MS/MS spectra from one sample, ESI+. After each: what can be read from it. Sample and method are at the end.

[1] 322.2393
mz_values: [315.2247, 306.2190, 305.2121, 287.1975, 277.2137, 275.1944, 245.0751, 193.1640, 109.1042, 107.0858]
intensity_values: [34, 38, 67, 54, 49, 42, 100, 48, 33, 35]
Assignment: Tentative composition C19H32NO3+. Elutes at 243 s.

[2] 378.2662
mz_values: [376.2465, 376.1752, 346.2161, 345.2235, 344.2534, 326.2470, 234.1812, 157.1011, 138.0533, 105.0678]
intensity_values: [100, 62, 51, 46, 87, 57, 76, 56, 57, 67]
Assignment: Tentative composition C22H36NO4+. Elutes at 249 s.

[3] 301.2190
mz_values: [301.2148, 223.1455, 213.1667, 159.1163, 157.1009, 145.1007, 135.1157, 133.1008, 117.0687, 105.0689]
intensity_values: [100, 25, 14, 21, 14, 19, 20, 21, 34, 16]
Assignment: Tentative composition C20H29O2+. Elutes at 265 s.

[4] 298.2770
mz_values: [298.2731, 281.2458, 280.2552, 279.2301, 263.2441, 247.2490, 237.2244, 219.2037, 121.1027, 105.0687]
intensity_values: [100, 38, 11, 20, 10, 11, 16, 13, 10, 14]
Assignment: Tentative composition C18H36NO2+. Elutes at 280 s.

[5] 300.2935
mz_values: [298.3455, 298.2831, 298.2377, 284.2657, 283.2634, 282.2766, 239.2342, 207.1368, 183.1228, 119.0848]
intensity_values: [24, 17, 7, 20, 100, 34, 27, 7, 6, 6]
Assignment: Tentative composition C18H38NO2+. Elutes at 312 s.
Annotated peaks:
  m/z 283.2634 C18H35O2+ loss of NH3
  m/z 282.2766 C18H36NO+ loss of H2O
  m/z 239.2342 C16H31O+ loss of C2H7NO
  m/z 119.0848 C9H11+ loss of C9H27NO2
Ranked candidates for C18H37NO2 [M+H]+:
  Palmitoylethanolamide, CCCCCCCCCCCCCCCC(=O)NCCO, p=7%
  N-(3-hydroxypropyl)pentadecanamide, CCCCCCCCCCCCCCC(=O)NCCCO, p=4%
  4-hydroxy-N-tetradecylbutanamide, CCCCCCCCCCCCCCNC(=O)CCCO, p=4%
  something else, p=85%

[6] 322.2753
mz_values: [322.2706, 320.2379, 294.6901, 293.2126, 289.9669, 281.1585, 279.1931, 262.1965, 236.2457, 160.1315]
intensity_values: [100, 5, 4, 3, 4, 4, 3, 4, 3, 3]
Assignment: Tentative composition C18H37NNaO2+. This ion alone may not settle the call. Elutes at 312 s.

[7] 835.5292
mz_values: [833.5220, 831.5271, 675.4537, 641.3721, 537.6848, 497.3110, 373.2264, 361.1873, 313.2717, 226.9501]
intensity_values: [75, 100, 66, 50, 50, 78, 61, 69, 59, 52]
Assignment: Tentative composition C48H76NaO10+. A better scan would help confirm this. Elutes at 395 s.
Annotated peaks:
  m/z 313.2717 C19H37O3+

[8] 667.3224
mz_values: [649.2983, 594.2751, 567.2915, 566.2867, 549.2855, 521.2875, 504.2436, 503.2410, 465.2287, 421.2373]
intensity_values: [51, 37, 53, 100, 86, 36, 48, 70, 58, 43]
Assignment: Likely formula C38H42N4O7 ([M+H]+, ion C38H43N4O7+). Elutes at 446 s.
Annotated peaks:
  m/z 649.2983 C38H41N4O6+ loss of H2O
Ranked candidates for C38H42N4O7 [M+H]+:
  C=Cc1c(C)c2cc3nc(c4c5nc(cc6[nH]c(cc1[nH]2)c(C)c6CC)C(C)=C5C(=O)OC4(O)C(=O)OCC)C(CCC(=O)OCC)C3C, p=44%
  COC(=O)CCC1=C(C)C2=NC1=CC1=NC(=Cc3[nH]c(c(=C(C)O)c3C)=CC3=NC(=C2)C(CCC(=O)OC)=C3C)C(C)=C1CCC(=O)OC, p=6%
  CCOC(=O)CC(O)=c1c(C)c2[nH]c1=CC1=NC(=CC3=NC(=CC4=NC(=C2)C(C)=C4CCC(=O)OC)C(CCC(=O)OC)=C3C)C(C)=C1C, p=4%
  something else, p=46%

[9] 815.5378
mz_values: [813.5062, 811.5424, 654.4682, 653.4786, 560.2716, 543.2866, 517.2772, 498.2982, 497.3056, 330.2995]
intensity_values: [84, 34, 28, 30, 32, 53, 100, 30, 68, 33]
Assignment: Tentative composition C44H80O11P+. Elutes at 471 s.
Annotated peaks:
  m/z 543.2866 C24H48O11P+
  m/z 517.2772 C22H46O11P+

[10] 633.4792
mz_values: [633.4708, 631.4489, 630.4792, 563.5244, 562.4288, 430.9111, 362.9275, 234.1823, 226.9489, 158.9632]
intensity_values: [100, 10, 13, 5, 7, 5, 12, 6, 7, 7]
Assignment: Tentative composition C40H64NaO4+. What was isolated is the M+2 isotope of that ion. Elutes at 486 s.

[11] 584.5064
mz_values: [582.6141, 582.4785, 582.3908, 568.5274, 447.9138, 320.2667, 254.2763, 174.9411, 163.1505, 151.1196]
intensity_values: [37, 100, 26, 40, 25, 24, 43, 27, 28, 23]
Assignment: Tentative composition C36H67NNaO3+. This ion alone may not settle the call. Some main peaks are unassigned, so the spectrum may be mixed. Elutes at 597 s.

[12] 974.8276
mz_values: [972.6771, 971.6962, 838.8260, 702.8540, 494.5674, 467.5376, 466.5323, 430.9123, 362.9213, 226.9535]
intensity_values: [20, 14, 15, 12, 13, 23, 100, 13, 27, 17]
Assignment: Tentative composition C63H108NO6+. A better scan would help confirm this. Some main peaks are unassigned, so the spectrum may be mixed. Elutes at 629 s.

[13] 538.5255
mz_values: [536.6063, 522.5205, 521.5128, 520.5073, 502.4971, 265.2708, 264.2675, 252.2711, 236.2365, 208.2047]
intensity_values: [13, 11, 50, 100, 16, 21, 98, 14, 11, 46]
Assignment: Tentatively the lipid Cer 34:1;O2 (C34H67NO3, [M+H]+). Elutes at 666 s.
Annotated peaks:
  m/z 520.5073 C34H66NO2+ loss of H2O
  m/z 502.4971 C34H64NO+ loss of 2 H2O
  m/z 264.2675 C18H34N+
  m/z 252.2711 C17H34N+
  m/z 236.2365 C16H30N+
  m/z 208.2047 C14H26N+

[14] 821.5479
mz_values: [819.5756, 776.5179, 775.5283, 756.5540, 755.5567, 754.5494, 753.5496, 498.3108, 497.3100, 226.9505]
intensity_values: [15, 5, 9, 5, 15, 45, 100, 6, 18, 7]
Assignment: Tentative composition C45H83KO8P+. This ion alone may not settle the call. Elutes at 714 s.
Annotated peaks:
  m/z 226.9505 C6H5KO5P+

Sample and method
Organism or sample type: Cyanobacteria
Acquired on: maXis
Study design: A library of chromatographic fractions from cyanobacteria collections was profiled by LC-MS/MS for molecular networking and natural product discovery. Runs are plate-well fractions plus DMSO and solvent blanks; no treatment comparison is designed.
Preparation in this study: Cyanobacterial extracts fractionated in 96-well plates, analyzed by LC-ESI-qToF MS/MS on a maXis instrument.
Sample metadata: method: LC-ESI-qToF MS/MS, maXis
Dataset: Cyanobacteria
